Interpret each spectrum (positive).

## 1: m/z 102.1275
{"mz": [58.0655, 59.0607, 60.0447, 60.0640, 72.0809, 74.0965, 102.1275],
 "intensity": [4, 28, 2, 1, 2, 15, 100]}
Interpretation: Ion formula C6H16N+; adduct and structure open. Retention 12.7 min.

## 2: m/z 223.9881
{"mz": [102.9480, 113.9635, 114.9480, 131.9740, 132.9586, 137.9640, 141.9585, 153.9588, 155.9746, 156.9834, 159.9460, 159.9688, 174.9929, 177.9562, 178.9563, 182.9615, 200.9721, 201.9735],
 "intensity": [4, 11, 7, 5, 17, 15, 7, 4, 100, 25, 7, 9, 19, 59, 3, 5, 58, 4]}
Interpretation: Likely inorganic or metal-containing ion. Retention 12.8 min.

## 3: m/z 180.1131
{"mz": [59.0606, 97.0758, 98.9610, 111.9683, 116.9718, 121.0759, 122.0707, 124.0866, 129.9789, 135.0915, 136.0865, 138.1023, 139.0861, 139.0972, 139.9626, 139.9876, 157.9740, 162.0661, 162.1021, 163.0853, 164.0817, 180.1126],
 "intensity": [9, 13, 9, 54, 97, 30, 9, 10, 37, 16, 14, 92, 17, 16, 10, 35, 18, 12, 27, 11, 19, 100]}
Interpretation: Ion formula C9H14N3O+; adduct and structure open. A better scan would help confirm this. Retention 12.8 min.

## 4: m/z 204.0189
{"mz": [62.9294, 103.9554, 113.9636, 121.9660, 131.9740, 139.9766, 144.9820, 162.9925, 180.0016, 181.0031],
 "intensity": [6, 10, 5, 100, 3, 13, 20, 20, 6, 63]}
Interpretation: Likely metal adduct ion. Retention 12.8 min.

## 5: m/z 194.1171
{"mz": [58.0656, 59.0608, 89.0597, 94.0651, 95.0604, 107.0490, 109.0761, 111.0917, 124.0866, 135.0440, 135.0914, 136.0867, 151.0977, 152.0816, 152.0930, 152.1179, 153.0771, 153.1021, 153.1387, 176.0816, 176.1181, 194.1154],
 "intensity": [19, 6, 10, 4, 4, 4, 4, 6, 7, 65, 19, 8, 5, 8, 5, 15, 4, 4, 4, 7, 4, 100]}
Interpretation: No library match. Tentative formulas, best first: C11H16NO2+ (34% of fragment height). Mass differences fit C3H9N to 135.0440. Retention 12.8 min.

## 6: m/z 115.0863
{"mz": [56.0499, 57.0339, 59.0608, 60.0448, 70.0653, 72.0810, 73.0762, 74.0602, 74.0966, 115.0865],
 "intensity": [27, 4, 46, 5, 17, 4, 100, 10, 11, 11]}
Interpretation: C5H11N2O+; most likely C5H10N2O as [M+H]+. No structure assigned. Retention 12.8 min.
Fragment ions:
- m/z 56.0499 C3H6N+
- m/z 59.0608 C2H7N2+
- m/z 60.0448 C2H6NO+
- m/z 70.0653 C4H8N+
- m/z 73.0762 C3H9N2+
- m/z 74.0602 C3H8NO+
- m/z 115.0865 C5H11N2O+ precursor
Chance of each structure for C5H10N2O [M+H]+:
- N-(1-aminopropylidene)acetamide, CCC(N)=NC(C)=O, p=0.12
- N-ethanimidoyl-N-methylacetamide, CC(=N)N(C)C(C)=O, p=0.05
- other, p=0.83

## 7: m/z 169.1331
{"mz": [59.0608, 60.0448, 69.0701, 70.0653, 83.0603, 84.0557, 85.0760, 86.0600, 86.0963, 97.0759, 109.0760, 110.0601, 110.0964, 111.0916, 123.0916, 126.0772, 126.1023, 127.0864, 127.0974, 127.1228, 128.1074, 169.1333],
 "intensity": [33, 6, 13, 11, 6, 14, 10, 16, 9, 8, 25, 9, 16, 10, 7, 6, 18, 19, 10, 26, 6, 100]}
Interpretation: C9H17N2O+; most likely C9H16N2O as [M+H]+. No structure assigned. Retention 12.8 min.
Fragment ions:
- m/z 59.0608 C2H7N2+
- m/z 60.0448 C2H6NO+
- m/z 69.0701 C5H9+
- m/z 70.0653 C4H8N+
- m/z 83.0603 C4H7N2+
- m/z 85.0760 C4H9N2+
- m/z 86.0600 C4H8NO+
- m/z 86.0963 C5H12N+
- m/z 97.0759 C5H9N2+
- m/z 109.0760 C6H9N2+
- m/z 110.0601 C6H8NO+
- m/z 110.0964 C7H12N+
- m/z 111.0916 C6H11N2+
- m/z 123.0916 C7H11N2+
- m/z 127.0864 C6H11N2O+
- m/z 127.1228 C7H15N2+
- m/z 128.1074 C7H14NO+
- m/z 169.1333 C9H17N2O+ precursor

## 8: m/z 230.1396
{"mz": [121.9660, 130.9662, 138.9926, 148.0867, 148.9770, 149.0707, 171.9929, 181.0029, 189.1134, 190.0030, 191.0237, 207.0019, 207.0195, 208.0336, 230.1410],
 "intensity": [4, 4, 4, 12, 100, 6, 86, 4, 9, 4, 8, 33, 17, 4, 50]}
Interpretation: Ion formula C12H16N5+; adduct and structure open. A better scan would help confirm this. Some main peaks are unassigned, so the spectrum may be mixed. Retention 12.8 min.

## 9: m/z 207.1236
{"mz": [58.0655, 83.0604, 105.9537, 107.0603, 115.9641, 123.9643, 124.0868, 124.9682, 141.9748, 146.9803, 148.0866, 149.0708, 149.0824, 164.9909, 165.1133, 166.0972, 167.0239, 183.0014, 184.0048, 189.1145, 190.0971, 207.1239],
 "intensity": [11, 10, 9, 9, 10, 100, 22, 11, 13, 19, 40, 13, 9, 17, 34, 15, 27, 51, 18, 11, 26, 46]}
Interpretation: Ion formula C10H15N4O+; adduct and structure open. A better scan would help confirm this. Retention 12.8 min.

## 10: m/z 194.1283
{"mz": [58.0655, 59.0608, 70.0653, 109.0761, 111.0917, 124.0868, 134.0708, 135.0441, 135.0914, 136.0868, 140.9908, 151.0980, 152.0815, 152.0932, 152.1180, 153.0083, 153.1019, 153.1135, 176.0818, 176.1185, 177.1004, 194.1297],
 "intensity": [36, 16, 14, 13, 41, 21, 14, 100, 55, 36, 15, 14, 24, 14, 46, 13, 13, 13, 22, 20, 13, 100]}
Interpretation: C10H16N3O+; most likely C10H15N3O as [M+H]+. No structure assigned. Retention 12.8 min.
Fragment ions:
- m/z 58.0655 C3H8N+
- m/z 59.0608 C2H7N2+
- m/z 70.0653 C4H8N+
- m/z 109.0761 C6H9N2+
- m/z 111.0917 C6H11N2+
- m/z 124.0868 C6H10N3+
- m/z 134.0708 C7H8N3+
- m/z 135.0914 C8H11N2+
- m/z 136.0868 C7H10N3+
- m/z 152.0815 C7H10N3O+
- m/z 152.1180 C8H14N3+
- m/z 153.1019 C8H13N2O+
- m/z 176.1185 C10H14N3+
- m/z 194.1297 C10H16N3O+ precursor

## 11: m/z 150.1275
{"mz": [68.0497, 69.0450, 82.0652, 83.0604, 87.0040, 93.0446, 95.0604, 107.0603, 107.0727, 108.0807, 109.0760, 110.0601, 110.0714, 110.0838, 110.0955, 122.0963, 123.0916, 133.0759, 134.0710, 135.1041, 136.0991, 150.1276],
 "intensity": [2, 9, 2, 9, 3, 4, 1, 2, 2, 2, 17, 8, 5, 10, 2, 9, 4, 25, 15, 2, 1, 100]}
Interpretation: Ion formula C10H16N+; adduct and structure open. Retention 12.8 min.

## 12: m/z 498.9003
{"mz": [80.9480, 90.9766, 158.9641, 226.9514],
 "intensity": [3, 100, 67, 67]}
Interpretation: Likely salt cluster ion: C7H3O10F6Na6+. Retention 12.8 min.

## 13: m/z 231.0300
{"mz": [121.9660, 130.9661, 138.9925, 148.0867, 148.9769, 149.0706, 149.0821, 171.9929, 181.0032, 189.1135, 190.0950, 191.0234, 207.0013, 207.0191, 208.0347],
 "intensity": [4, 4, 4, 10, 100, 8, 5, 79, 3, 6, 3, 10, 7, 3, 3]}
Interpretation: Likely iron adduct ion: FeC6H13N3O3+. Retention 12.8 min.

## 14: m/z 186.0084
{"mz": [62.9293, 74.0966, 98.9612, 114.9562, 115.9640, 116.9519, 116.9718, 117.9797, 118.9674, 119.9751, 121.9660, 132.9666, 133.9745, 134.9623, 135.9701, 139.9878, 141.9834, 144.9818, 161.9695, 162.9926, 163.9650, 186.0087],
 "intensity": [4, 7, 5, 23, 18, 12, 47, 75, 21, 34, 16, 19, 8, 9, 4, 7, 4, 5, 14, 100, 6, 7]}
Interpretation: Likely inorganic or metal-containing ion. Retention 12.8 min.

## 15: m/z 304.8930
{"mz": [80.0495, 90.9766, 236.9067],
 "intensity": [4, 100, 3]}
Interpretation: Likely inorganic or metal-containing ion. Retention 12.8 min.

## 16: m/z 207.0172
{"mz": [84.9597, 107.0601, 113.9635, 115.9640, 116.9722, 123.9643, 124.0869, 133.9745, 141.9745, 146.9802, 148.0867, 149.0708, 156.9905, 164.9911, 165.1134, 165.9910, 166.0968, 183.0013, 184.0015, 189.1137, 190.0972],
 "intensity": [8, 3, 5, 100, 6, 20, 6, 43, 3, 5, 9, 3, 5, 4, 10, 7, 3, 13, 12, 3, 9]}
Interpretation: Likely inorganic or metal-containing ion. A better scan would help confirm this. Retention 12.8 min.

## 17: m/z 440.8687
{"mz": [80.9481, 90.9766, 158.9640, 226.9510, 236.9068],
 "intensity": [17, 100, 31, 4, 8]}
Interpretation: Likely inorganic or metal-containing ion. Retention 12.8 min.

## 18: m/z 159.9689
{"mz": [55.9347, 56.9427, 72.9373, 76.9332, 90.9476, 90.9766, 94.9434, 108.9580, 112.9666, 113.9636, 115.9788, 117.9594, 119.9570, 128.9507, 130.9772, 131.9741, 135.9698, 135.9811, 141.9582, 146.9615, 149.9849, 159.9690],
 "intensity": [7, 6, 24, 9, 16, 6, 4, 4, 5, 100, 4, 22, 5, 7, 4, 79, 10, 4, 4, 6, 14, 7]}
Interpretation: Likely inorganic or metal-containing ion. Retention 12.8 min.

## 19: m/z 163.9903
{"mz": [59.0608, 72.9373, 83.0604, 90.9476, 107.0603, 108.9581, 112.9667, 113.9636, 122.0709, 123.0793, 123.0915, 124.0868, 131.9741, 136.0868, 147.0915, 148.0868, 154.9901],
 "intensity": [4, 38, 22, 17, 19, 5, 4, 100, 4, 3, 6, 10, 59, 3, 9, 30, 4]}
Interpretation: Likely inorganic or metal-containing ion. Retention 12.8 min.

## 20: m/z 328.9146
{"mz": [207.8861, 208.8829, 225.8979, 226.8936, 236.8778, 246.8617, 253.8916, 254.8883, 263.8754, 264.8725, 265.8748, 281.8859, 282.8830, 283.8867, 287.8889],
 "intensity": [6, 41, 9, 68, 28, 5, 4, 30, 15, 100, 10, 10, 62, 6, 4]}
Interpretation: Likely inorganic or metal-containing ion. Retention 12.8 min.

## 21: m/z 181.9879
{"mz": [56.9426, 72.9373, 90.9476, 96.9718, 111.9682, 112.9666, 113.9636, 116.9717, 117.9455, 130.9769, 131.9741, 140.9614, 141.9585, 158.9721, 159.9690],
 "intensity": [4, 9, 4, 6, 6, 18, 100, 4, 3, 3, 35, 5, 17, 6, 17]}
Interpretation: Likely inorganic or metal-containing ion. Retention 12.8 min.

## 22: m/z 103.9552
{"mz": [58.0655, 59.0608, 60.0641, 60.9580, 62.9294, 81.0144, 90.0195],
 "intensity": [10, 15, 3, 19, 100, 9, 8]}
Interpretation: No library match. Formula: undetermined. Retention 12.8 min.

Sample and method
Organism: Homo sapiens
Acquired on: Q Exactive
Sample metadata: extract: 80% ethanol; method: Kinetex 2.6 um C18; dose: dilution factor 125; material: serum (NIST SRM 1950)
Study: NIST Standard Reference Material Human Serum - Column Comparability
